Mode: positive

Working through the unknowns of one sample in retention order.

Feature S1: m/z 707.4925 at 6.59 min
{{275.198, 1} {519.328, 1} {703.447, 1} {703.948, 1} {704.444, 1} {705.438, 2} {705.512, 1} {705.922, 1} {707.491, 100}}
Tentative composition C35H72NaO12+. Another ion of the same compound would help confirm this.

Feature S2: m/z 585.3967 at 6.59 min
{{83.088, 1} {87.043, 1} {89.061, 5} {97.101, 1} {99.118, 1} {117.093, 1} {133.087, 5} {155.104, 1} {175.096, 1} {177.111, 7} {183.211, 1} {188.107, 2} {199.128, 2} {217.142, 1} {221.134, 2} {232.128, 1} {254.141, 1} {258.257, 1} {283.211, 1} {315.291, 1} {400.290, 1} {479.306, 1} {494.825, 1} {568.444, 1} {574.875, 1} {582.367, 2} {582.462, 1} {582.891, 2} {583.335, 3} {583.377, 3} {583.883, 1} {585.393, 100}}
Fragments with one fitting formula: 133.087 C6H13O3+, 97.101 C7H13+. Often a marker: 133.087 (polyethylene glycol unit); isomers are possible. No confident formula. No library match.

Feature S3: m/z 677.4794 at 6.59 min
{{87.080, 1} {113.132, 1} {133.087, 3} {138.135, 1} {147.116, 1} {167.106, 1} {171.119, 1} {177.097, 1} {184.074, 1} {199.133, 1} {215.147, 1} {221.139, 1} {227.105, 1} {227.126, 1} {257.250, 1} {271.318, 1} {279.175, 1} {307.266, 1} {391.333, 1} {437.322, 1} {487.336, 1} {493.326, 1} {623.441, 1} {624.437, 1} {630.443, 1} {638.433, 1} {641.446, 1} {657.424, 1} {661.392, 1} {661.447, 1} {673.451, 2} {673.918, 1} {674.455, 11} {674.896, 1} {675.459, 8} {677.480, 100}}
Tentative composition C34H70NaO11+. Another ion of the same compound would help confirm this.

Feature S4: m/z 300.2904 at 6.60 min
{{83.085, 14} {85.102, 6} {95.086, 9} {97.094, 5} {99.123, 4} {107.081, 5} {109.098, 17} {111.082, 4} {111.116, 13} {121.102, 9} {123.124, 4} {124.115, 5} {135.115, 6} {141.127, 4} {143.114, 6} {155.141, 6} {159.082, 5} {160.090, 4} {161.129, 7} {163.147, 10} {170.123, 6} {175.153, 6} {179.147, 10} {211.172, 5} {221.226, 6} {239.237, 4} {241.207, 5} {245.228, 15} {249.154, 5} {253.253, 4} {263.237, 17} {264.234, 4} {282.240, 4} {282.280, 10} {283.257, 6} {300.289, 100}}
Tentative composition C18H38NO2+.

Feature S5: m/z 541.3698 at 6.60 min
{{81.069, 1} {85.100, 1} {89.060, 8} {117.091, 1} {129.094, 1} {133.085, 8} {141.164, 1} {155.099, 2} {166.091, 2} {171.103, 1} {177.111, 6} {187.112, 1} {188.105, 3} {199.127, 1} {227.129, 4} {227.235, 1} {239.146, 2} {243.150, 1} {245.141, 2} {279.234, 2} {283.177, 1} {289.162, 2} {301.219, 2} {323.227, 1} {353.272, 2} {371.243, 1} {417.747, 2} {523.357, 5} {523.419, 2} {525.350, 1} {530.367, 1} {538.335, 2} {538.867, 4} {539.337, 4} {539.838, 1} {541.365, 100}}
Fragments with one fitting formula: 141.164 C10H21+, 117.091 C6H13O2+, 89.060 C4H9O2+, 81.069 C6H9+. Often a marker: 89.060 (polyethylene glycol unit); isomers are possible. No confident formula. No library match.

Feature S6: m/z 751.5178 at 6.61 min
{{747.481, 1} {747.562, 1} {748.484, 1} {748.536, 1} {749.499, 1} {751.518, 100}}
Tentative composition C37H76NaO13+. Another ion of the same compound would help confirm this.

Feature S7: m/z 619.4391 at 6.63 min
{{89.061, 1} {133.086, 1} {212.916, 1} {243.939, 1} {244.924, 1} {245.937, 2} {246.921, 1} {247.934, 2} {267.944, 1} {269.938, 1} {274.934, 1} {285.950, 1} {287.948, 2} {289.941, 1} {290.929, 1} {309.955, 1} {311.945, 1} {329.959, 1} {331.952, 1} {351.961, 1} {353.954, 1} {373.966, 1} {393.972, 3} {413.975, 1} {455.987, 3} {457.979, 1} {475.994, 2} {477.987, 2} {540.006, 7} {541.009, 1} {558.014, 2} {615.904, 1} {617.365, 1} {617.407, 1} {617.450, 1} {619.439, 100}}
The ion is C31H64NaO10+. Another ion of the same compound would help confirm this.

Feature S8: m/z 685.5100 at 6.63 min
{{85.101, 31} [C6H13+] {87.043, 19} {89.059, 66} [C4H9O2+] {117.091, 28} [C6H13O2+] {127.149, 11} [C9H19+] {131.069, 13} [C6H11O3+] {131.106, 27} [C7H15O2+] {133.086, 100} [C6H13O3+] {141.164, 61} [C10H21+] {177.111, 53} [C8H17O4+] {178.113, 10} {199.206, 49} [C13H27O+] {213.217, 10} {215.124, 10} {221.139, 23} [C10H21O5+] {223.157, 10} {227.123, 13} {257.247, 50} [C16H33O2+] {265.166, 20} [C12H25O6+] {283.178, 19} {301.278, 19} {307.260, 11} {309.190, 18} [C14H29O7+] {315.295, 20} {327.196, 10} [C21H27O3+] {353.216, 11} [C16H33O8+] {371.227, 52} [C16H35O9+] {411.264, 32} {412.260, 14} {429.276, 12} {469.309, 17} {503.305, 81} [C22H47O12+] {504.309, 13} {682.440, 69} {683.433, 47} {685.510, 37} [precursor]}
Ion C35H73O12+, likely [M+H]+ of C35H72O12; structure open. Likely class: Organooxygen compounds. Confidence 0.75.
Ranked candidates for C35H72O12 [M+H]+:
- CCCCCCCCCCCCCOCCOCCOCCOCCOCCOCCOCCOCCOCCOCCOCCO, p=0.38
- not listed, p=0.62

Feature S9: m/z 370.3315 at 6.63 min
{{85.064, 1} {85.101, 1} {88.040, 2} {88.076, 23} [C4H10NO+] {106.086, 58} [C4H12NO2+] {107.084, 1} {109.101, 2} {113.070, 2} {123.115, 2} {127.108, 2} {131.076, 1} {133.083, 1} {141.114, 2} {161.128, 1} {164.153, 1} {169.156, 1} {202.052, 1} {216.158, 1} {251.077, 1} {264.156, 2} {273.254, 1} {292.303, 1} {309.282, 10} {310.280, 3} {324.301, 3} {324.327, 12} [C21H42NO+] {325.333, 4} {326.202, 1} {327.708, 1} {339.230, 1} {343.151, 1} {352.320, 9} [C22H42NO2+] {352.399, 1} {353.329, 2} {368.339, 2} {370.333, 100} [precursor]}
Tentatively the lipid FA 18:1 amide of diethanolamine (C22H43NO3, [M+H]+). Confidence 0.63.

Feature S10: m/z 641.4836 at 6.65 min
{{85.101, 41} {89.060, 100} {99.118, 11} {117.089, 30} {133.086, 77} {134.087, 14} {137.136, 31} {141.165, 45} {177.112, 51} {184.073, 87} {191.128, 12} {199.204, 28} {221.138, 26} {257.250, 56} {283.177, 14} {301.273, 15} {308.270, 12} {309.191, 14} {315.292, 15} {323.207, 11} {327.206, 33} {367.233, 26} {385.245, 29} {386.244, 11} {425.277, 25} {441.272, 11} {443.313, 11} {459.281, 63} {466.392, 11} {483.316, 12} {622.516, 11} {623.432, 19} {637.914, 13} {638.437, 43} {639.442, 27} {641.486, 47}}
Fragments with one fitting formula: 89.060 C4H9O2+, 85.101 C6H13+. Often a marker: 89.060 (polyethylene glycol unit); isomers are possible. No confident formula. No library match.

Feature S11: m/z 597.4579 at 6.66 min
{{85.100, 30} [C6H13+] {87.044, 9} [C4H7O2+] {89.059, 80} [C4H9O2+] {90.064, 14} {99.115, 16} {109.101, 9} [C8H13+] {117.092, 31} [C6H13O2+] {131.107, 11} [C7H15O2+] {133.086, 100} [C6H13O3+] {139.146, 12} {141.162, 50} {142.166, 10} {147.102, 8} [C7H15O3+] {151.096, 10} [C6H15O4+] {169.196, 11} [C12H25+] {175.133, 11} [C9H19O3+] {177.113, 64} [C8H17O4+] {178.114, 10} {191.125, 11} {199.206, 29} [C13H27O+] {213.219, 9} {221.142, 11} {257.248, 66} [C16H33O2+] {258.250, 11} {279.178, 10} {283.175, 47} [C12H27O7+] {307.259, 19} {315.288, 14} {323.195, 9} {341.217, 17} [C15H33O8+] {415.251, 50} {416.255, 30} {549.377, 9} {554.351, 9} {595.408, 11} {597.454, 48} [precursor]}
Ion C31H65O10+, likely [M+H]+ of C31H64O10; structure open. This scan alone may not settle the call. Confidence 0.91.
Ranked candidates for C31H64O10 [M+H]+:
- CCCCCCCCCCCCCOCCOCCOCCOCCOCCOCCOCCOCCOCCO, p=0.18
- not listed, p=0.82

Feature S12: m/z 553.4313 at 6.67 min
{{85.101, 53} [C6H13+] {87.044, 8} [C4H7O2+] {87.080, 12} [C5H11O+] {89.060, 76} [C4H9O2+] {97.102, 9} [C7H13+] {99.118, 11} [C7H15+] {101.094, 10} {103.075, 10} [C5H11O2+] {111.115, 11} {117.090, 34} [C6H13O2+] {131.109, 8} {133.085, 100} {141.163, 77} [C10H21+] {147.104, 8} {177.113, 55} [C8H17O4+] {191.127, 8} [C9H19O4+] {195.124, 9} {199.205, 32} [C13H27O+] {213.221, 13} [C14H29O+] {221.138, 20} [C10H21O5+] {239.151, 22} {240.153, 8} {257.248, 42} [C16H33O2+] {258.250, 10} {263.126, 14} {283.176, 16} [C12H27O7+] {297.190, 21} [C13H29O7+] {298.195, 9} {301.274, 16} [C18H37O3+] {315.287, 8} {337.228, 8} {355.229, 17} {371.226, 54} [C16H35O9+] {372.230, 9} {551.358, 19} {553.428, 27} [precursor]}
Ion C29H61O9+, likely [M+H]+ of C29H60O9; structure open. Confidence 0.94.
Ranked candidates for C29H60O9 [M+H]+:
- CCCCCCCCCCOCC(C)OCC(C)OCC(C)OCCOCCOCCOCCOCCO (in silico), p=0.17
- not listed, p=0.83

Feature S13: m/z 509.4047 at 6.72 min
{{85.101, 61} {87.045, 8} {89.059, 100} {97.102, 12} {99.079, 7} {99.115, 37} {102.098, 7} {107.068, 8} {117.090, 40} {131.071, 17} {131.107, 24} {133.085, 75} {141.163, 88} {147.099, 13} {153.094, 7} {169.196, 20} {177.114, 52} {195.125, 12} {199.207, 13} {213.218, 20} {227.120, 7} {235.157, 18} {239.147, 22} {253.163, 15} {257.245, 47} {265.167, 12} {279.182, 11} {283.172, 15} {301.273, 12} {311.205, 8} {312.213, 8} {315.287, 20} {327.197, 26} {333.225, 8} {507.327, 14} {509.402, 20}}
Ion C27H57O8+, likely [M+H]+ of C27H56O8; structure open.

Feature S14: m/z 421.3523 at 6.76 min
{{83.086, 9} [C6H11+] {85.102, 100} [C6H13+] {87.044, 10} [C4H7O2+] {87.077, 12} {89.059, 43} {99.116, 18} [C7H15+] {101.096, 10} [C6H13O+] {103.074, 15} {107.073, 11} {111.117, 9} [C8H15+] {113.133, 11} [C8H17+] {117.089, 33} {127.150, 7} {133.088, 19} {141.164, 89} [C10H21+] {142.166, 9} {147.102, 23} [C7H15O3+] {151.100, 8} {165.113, 10} [C7H17O4+] {169.193, 8} {177.114, 9} {181.194, 8} [C13H25+] {199.204, 26} {205.142, 13} {213.221, 15} [C14H29O+] {223.151, 8} {239.149, 21} [C10H23O6+] {257.246, 23} [C16H33O2+] {263.188, 8} {271.267, 16} {281.200, 15} {301.274, 9} [C18H37O3+] {359.308, 7} {405.355, 9} {419.272, 8} {421.350, 44} [precursor]}
Ion C23H49O6+, likely [M+H]+ of C23H48O6; structure open. Confidence 0.78.
Ranked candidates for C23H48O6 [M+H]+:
- CCCCCCCCCCOCC(C)OCC(C)OCC(C)OCCOCCO (in silico), p=0.10
- not listed, p=0.90

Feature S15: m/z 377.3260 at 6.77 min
{{85.100, 100} {87.076, 10} {89.060, 24} {90.061, 9} {95.085, 10} [C7H11+] {97.101, 16} [C7H13+] {99.116, 55} [C7H15+] {100.116, 7} {101.096, 8} [C6H13O+] {103.077, 35} {109.096, 6} {111.035, 6} {113.132, 17} [C8H17+] {117.092, 66} [C6H13O2+] {133.086, 29} {139.144, 7} {141.164, 73} [C10H21+] {145.099, 20} {155.081, 7} {169.195, 32} [C12H25+] {170.200, 10} {179.127, 12} [C8H19O4+] {195.121, 54} {199.207, 9} {200.210, 9} {209.138, 7} [C9H21O5+] {213.220, 22} {219.158, 8} {233.230, 10} {237.167, 20} {257.249, 11} {271.256, 12} {348.123, 6} {358.189, 7} {375.306, 7} {377.328, 96} [precursor]}
Ion C21H45O5+, likely [M+H]+ of C21H44O5; structure open. This scan alone may not settle the call. Confidence 0.76.
Ranked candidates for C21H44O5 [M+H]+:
- 2-[2-[2-(2-tridecoxyethoxy)ethoxy]ethoxy]ethanol, CCCCCCCCCCCCCOCCOCCOCCOCCO, p=0.28
- 1-[2-[2-[2-(2-pentoxyethoxy)ethoxy]ethoxy]ethoxy]octane, CCCCCCCCOCCOCCOCCOCCOCCCCC, p=0.03
- 1-[2-[2-[2-(2-hexoxyethoxy)ethoxy]ethoxy]ethoxy]heptane, CCCCCCCOCCOCCOCCOCCOCCCCCC, p=0.03
- not listed, p=0.66
